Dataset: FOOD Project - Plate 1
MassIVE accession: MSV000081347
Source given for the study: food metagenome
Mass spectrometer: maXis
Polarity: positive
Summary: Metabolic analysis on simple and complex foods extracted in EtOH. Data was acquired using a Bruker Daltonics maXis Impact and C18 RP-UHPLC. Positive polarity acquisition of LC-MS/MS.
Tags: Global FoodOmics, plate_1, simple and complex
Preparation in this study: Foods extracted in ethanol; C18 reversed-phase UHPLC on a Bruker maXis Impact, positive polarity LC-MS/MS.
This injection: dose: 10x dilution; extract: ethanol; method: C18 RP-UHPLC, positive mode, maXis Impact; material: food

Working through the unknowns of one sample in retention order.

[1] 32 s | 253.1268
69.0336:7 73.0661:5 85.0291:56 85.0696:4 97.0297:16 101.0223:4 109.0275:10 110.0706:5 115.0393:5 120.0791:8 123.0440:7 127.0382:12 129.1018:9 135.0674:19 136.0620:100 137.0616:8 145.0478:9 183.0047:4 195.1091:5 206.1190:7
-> By mass alone: 85.0291 C4H5O2+.

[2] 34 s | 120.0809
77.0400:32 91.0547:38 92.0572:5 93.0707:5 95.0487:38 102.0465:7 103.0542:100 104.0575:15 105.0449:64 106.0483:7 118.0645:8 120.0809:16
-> Composition C8H10N+; not identified further.

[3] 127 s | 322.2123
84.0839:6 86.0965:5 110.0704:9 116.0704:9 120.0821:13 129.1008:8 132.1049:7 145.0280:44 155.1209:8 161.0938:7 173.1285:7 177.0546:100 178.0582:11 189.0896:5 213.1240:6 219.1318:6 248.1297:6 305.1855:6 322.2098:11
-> [M+H]+ of C17H27N3O3; a weak lead is COc1cc(C=CC(=O)NCCCCNCCCN)ccc1O or something close to it. Confidence 0.52.
Chance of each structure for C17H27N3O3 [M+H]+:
- COc1cc(C=CC(=O)NCCCCNCCCN)ccc1O 0.33
- COc1cc(C=CC(=O)NCCCNCCCCN)ccc1O (in silico) 0.05
- something else 0.62
Assigned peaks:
- 86.0965 = C5H12N+
- 110.0704 = C5H8N3+
- 116.0704 = C5H10NO2+
- 145.0280 = C9H5O2+ (C8H23N3O lost)
- 173.1285 = C8H17N2O2+ (C9H11NO lost)
- 177.0546 = C10H9O3+ (C7H19N3 lost)
- 213.1240 = C10H17N2O3+ (C7H11N lost)
- 248.1297 = C14H18NO3+ (C3H10N2 lost)
- 305.1855 = C17H25N2O3+ (NH3 lost)
- 322.2098 = precursor

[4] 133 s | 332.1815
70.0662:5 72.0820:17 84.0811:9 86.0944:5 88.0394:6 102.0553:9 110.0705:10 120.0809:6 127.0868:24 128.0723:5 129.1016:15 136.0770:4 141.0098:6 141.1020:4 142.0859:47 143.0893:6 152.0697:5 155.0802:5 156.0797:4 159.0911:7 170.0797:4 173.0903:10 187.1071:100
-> [M+H]+ of C14H25N3O6; a weak lead is Asp-Val-Val, CC(C)C(NC(=O)C(NC(=O)C(N)CC(=O)O)C(C)C)C(=O)O or something close to it. Confidence 0.59.
Chance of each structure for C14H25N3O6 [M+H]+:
- Asp-Val-Val, CC(C)C(NC(=O)C(NC(=O)C(N)CC(=O)O)C(C)C)C(=O)O 0.59
- Val-Asp-Val, CC(C)C(N)C(=O)NC(CC(=O)O)C(=O)NC(C(=O)O)C(C)C 0.03
- something else 0.38
Assigned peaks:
- 70.0662 = C4H8N+
- 84.0811 = C5H10N+
- 88.0394 = C3H6NO2+
- 102.0553 = C4H8NO2+
- 110.0705 = C5H8N3+
- 127.0868 = C6H11N2O+
- 141.1020 = C7H13N2O+ (C7H13NO5 lost)
- 142.0859 = C7H12NO2+ (C7H14N2O4 lost)
- 152.0697 = C8H10NO2+ (C6H16N2O4 lost)
- 159.0911 = C10H11N2+ (C4H15NO6 lost)
- 187.1071 = C8H15N2O3+ (C6H11NO3 lost)

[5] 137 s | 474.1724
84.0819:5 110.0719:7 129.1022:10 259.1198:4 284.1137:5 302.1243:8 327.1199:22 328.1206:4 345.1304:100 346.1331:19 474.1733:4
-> Likely Folinic acid, Nc1nc(=O)c2c([nH]1)NCC(CNc1ccc(C(=O)NC(CCC(=O)O)C(=O)O)cc1)N2C=O or a close isomer (C20H23N7O7, [M+H]+). Confidence 0.72.
Chance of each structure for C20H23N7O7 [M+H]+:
- Folinic acid, Nc1nc(=O)c2c([nH]1)NCC(CNc1ccc(C(=O)NC(CCC(=O)O)C(=O)O)cc1)N2C=O 0.36
- CN1C(=O)c2nc(N)nc(=O)n2CC1CNc1ccc(C(=O)NC(CCC(=O)O)C(=O)O)cc1 0.05
- 10-Formyltetrahydrofolate, Nc1nc2c(c(=O)[nH]1)NC(CN(C=O)c1ccc(C(=O)NC(CCC(=O)O)C(=O)O)cc1)CN2 0.03
- something else 0.56
Assigned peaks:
- 84.0819 = C5H10N+
- 110.0719 = C5H8N3+
- 259.1198 = C13H15N4O2+
- 345.1304 = C15H17N6O4+ (C5H7NO3 lost)
- 474.1733 = precursor

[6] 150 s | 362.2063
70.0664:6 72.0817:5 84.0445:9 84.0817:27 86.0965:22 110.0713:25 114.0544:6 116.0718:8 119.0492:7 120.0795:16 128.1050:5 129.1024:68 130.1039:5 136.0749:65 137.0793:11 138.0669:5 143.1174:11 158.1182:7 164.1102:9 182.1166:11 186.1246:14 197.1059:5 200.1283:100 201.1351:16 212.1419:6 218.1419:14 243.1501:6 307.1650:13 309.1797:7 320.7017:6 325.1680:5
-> By mass alone: 158.1182 C8H16NO2+, 116.0718 C5H10NO2+, 114.0544 C5H8NO2+, 86.0965 C5H12N+, 84.0817 C5H10N+, 84.0445 C4H6NO+, 72.0817 C4H10N+. Possible markers: 86.0965 (leucine or isoleucine immonium), 84.0817 (lysine or pipecolate immonium).

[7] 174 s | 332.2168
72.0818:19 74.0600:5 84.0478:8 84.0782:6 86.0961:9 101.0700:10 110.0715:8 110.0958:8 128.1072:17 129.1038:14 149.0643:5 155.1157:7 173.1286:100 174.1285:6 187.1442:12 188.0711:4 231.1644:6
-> C15H30N3O5+; most likely C15H29N3O5 as [M+H]+. No structure assigned. Class: Carboxylic acids and derivatives. Confidence 0.99.
Chance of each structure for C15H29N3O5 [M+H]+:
- Thr-Val-Ile, CCC(C)C(NC(=O)C(NC(=O)C(N)C(C)O)C(C)C)C(=O)O 0.19
- Thr-Val-Leu, CC(C)CC(NC(=O)C(NC(=O)C(N)C(C)O)C(C)C)C(=O)O 0.17
- something else 0.64
Assigned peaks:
- 72.0818 = C4H10N+
- 74.0600 = C3H8NO+
- 86.0961 = C5H12N+
- 101.0700 = C4H9N2O+
- 110.0715 = C5H8N3+
- 110.0958 = C7H12N+
- 128.1072 = C7H14NO+
- 173.1286 = C8H17N2O2+ (C7H13NO3 lost)
- 174.1285 = C12H16N+ (C3H14N2O5 lost)
- 187.1442 = C9H19N2O2+ (C6H11NO3 lost)

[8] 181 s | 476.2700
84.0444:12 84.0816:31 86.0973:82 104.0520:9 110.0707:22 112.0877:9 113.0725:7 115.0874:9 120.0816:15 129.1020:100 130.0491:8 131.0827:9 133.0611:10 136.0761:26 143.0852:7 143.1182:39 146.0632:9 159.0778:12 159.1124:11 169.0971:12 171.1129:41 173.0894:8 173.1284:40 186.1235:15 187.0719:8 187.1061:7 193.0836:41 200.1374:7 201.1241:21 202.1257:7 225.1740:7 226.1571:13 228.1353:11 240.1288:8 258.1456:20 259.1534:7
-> By mass alone: 143.0852 C11H11+, 115.0874 C5H11N2O+, 110.0707 C5H8N3+, 86.0973 C5H12N+, 84.0816 C5H10N+, 84.0444 C4H6NO+. Possible markers: 110.0707 (histidine immonium), 86.0973 (leucine or isoleucine immonium), 84.0816 (lysine or pipecolate immonium).

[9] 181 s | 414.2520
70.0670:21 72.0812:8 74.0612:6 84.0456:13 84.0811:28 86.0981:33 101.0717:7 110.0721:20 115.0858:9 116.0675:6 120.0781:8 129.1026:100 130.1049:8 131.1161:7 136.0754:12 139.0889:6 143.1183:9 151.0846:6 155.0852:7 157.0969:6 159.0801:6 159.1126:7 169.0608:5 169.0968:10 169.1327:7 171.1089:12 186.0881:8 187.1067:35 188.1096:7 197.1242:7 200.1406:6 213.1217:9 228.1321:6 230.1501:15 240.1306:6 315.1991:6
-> By mass alone: 169.0608 C7H9N2O3+, 155.0852 C12H11+, 143.1183 C7H15N2O+, 115.0858 C5H11N2O+, 101.0717 C4H9N2O+, 84.0811 C5H10N+, 72.0812 C4H10N+. Possible markers: 84.0811 (lysine or pipecolate immonium).

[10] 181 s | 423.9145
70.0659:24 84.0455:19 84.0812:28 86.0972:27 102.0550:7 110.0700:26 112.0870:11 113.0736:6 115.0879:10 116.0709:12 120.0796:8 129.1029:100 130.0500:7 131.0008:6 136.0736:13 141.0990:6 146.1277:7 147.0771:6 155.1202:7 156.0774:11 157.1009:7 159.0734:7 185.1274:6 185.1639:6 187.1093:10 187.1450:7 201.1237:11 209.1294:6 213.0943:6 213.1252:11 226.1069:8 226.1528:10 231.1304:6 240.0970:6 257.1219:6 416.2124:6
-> By mass alone: 157.1009 C12H13+, 130.0500 C5H8NO3+, 116.0709 C5H10NO2+, 102.0550 C4H8NO2+, 86.0972 C5H12N+, 84.0812 C5H10N+, 84.0455 C4H6NO+, 70.0659 C4H8N+. Possible markers: 86.0972 (leucine or isoleucine immonium), 84.0812 (lysine or pipecolate immonium), 84.0455 (glutamate or glutamine fragment).

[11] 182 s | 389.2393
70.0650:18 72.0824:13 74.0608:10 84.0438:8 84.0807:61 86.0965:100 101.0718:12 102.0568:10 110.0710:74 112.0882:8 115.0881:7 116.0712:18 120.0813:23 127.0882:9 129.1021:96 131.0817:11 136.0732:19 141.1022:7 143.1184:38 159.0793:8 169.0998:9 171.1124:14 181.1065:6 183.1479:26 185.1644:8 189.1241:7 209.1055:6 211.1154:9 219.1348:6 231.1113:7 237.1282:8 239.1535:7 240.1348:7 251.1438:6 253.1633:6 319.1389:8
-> C17H33N4O6+; most likely C17H32N4O6 as [M+H]+. No structure assigned. This scan alone may not settle the call. Confidence 0.93.
Assigned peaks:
- 70.0650 = C4H8N+
- 74.0608 = C3H8NO+
- 84.0438 = C4H6NO+
- 84.0807 = C5H10N+
- 86.0965 = C5H12N+
- 101.0718 = C4H9N2O+
- 110.0710 = C5H8N3+
- 116.0712 = C5H10NO2+
- 131.0817 = C5H11N2O2+
- 141.1022 = C7H13N2O+
- 143.1184 = C7H15N2O+
- 171.1124 = C8H15N2O2+
- 181.1065 = C7H17O5+
- 185.1644 = C10H21N2O+
- 189.1241 = C8H17N2O3+
- 219.1348 = C9H19N2O4+ (C8H14N2O2 lost)
- 239.1535 = C16H19N2+ (CH14N2O6 lost)
- 240.1348 = C11H18N3O3+ (C6H15NO3 lost)

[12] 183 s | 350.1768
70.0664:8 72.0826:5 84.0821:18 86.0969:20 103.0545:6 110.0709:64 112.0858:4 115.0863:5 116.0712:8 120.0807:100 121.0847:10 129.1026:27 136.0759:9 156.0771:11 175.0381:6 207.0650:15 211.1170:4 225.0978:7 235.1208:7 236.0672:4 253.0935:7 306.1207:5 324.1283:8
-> By mass alone: 116.0712 C5H10NO2+, 110.0709 C5H8N3+, 103.0545 C8H7+, 86.0969 C5H12N+. Possible markers: 110.0709 (histidine immonium), 86.0969 (leucine or isoleucine immonium).

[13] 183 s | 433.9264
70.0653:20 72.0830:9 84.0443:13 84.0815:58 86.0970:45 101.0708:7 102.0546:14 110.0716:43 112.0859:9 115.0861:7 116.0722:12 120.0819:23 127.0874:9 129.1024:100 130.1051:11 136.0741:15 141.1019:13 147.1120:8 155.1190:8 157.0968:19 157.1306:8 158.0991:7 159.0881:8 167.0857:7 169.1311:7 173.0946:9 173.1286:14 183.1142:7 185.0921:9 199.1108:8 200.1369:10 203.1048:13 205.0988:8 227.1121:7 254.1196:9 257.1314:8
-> By mass alone: 155.1190 C8H15N2O+, 147.1120 C6H15N2O2+, 127.0874 C6H11N2O+, 115.0861 C5H11N2O+, 102.0546 C4H8NO2+, 101.0708 C4H9N2O+, 86.0970 C5H12N+, 84.0815 C5H10N+, 84.0443 C4H6NO+, 70.0653 C4H8N+. Possible markers: 86.0970 (leucine or isoleucine immonium), 84.0815 (lysine or pipecolate immonium), 70.0653 (proline immonium).

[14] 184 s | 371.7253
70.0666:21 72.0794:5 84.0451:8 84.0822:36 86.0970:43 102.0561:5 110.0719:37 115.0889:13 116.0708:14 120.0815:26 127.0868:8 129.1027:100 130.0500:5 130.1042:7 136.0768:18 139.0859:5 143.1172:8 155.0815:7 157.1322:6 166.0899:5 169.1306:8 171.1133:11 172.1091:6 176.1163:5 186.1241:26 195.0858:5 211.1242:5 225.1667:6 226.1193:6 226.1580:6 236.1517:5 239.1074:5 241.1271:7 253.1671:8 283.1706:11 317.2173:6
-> By mass alone: 136.0768 C8H10NO+, 116.0708 C5H10NO2+, 86.0970 C5H12N+, 84.0451 C4H6NO+. Possible markers: 136.0768 (tyrosine immonium), 86.0970 (leucine or isoleucine immonium).

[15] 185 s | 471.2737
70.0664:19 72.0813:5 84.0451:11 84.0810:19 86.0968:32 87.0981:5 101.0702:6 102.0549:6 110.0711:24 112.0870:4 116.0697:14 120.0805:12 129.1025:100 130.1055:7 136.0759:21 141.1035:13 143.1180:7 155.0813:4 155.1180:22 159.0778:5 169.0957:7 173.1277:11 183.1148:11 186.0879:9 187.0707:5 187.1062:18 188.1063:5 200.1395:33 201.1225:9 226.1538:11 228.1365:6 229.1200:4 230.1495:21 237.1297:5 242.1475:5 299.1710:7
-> By mass alone: 141.1035 C7H13N2O+, 116.0697 C5H10NO2+, 110.0711 C5H8N3+, 102.0549 C4H8NO2+, 101.0702 C4H9N2O+, 86.0968 C5H12N+, 84.0810 C5H10N+, 84.0451 C4H6NO+. Possible markers: 110.0711 (histidine immonium), 86.0968 (leucine or isoleucine immonium), 84.0810 (lysine or pipecolate immonium).
